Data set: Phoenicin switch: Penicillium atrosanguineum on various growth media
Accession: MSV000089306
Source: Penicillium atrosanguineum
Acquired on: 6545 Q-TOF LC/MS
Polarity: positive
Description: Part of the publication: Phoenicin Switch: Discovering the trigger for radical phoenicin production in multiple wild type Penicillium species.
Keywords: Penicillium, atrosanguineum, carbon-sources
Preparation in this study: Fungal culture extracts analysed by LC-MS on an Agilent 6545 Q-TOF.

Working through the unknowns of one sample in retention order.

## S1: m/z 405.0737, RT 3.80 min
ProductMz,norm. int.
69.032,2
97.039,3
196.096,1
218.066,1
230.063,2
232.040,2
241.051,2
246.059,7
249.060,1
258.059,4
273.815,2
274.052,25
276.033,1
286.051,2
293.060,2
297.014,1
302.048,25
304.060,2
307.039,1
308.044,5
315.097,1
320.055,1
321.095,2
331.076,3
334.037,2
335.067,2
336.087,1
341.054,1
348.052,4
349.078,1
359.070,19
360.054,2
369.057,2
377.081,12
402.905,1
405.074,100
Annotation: Mass differences fit CH2O2 to 359.070. Candidate ion formulas, none certain: C18H17N2O7S+ 0.76; C12H18N2NaO12+ 0.12. If right, neutral C18H16N2O7S, [M+H]+. If C18H17N2O7S+: peaks explained: 377.081 C17H17N2O6S+, 360.054 C17H14NO6S+, 359.070 C17H15N2O5S+, 348.052 C16H14NO6S+, 334.037 C15H12NO6S+, 320.055 C18H10NO5+, 315.097 C16H15N2O5+, 307.039 C13H11N2O5S+, 304.060 C18H10NO4+, 302.048 C15H12NO4S+, 276.033 C13H10NO4S+, 274.052 C14H12NO3S+, 241.051 C11H13O4S+, 230.063 C13H12NOS+, 218.066 C8H12NO6+, 97.039 C4H5N2O+, 69.032 C4H5O+.

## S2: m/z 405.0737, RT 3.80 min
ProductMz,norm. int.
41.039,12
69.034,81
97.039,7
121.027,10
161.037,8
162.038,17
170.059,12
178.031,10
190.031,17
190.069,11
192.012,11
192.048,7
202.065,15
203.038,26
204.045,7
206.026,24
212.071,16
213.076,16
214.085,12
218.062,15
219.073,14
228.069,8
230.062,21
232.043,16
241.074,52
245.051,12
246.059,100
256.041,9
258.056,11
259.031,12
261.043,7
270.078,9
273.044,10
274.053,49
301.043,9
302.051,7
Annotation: Fragments with one fitting formula: 97.039 C4H5N2O+, 69.034 C4H5O+, 41.039 C3H5+. Candidate ion formulas, none certain: C18H17N2O7S+ 0.40.

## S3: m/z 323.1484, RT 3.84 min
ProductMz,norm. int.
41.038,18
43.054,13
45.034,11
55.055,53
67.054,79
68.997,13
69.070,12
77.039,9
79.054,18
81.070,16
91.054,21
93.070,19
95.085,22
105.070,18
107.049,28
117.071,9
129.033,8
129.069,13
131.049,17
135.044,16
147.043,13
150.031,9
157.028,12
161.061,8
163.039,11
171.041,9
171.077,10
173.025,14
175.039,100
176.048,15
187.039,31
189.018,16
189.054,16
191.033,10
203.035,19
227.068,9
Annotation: Reads as metal adduct ion. Confidence 0.61.
